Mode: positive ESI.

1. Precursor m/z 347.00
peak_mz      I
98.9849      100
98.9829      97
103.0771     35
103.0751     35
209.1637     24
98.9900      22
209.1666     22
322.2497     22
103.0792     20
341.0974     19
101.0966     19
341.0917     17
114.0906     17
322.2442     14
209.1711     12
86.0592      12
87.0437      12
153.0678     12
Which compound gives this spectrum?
Fragments with one fitting formula: 103.0751 C5H11O2+, 101.0966 C6H13O+, 87.0437 C4H7O2+. It comes off at 5.7 min.

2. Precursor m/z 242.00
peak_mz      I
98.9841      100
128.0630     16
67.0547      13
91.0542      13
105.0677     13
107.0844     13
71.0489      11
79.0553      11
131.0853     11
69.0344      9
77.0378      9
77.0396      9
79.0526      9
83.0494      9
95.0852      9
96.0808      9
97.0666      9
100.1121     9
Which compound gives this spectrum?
Not annotated. It comes off at 5.7 min.

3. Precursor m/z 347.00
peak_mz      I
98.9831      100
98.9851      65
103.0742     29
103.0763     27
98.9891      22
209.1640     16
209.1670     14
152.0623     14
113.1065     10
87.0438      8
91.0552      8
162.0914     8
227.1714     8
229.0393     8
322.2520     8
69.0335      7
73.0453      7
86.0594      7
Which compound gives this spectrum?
Fragments with one fitting formula: 87.0438 C4H7O2+, 69.0335 C4H5O+. It comes off at 5.7 min.

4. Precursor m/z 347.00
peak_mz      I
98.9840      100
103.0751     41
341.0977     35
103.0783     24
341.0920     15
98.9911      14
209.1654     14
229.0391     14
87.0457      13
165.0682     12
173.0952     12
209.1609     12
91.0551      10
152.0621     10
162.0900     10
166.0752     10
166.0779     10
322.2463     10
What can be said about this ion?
Fragments with one fitting formula: 103.0751 C5H11O2+. It comes off at 5.7 min.

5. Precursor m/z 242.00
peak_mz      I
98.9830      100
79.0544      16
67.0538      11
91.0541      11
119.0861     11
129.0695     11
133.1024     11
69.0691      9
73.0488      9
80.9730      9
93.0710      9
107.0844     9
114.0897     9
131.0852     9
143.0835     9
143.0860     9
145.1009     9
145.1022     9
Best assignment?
Unknown. It comes off at 5.8 min.

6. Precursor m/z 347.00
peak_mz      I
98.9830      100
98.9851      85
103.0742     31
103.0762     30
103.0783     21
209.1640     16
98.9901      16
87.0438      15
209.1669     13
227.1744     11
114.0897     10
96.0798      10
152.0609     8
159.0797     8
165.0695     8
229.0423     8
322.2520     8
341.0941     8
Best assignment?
Fragments with one fitting formula: 87.0438 C4H7O2+. It comes off at 5.8 min.

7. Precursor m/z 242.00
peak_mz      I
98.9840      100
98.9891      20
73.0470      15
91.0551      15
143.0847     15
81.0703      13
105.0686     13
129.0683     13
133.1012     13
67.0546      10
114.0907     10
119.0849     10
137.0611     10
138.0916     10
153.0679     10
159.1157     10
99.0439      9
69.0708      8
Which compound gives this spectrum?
Unknown. It comes off at 5.8 min.

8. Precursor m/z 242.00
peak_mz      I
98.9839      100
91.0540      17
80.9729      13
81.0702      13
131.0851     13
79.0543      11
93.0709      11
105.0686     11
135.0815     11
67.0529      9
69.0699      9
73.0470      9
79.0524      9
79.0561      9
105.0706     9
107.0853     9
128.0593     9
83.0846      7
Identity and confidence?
Unknown. It comes off at 5.8 min.

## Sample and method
Study organism: Water
Study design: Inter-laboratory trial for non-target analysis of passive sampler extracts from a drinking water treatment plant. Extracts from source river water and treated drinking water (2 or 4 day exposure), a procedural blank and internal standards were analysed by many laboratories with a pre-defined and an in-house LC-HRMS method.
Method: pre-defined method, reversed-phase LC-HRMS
Material: drinking water passive sampler extract
Tags: Network
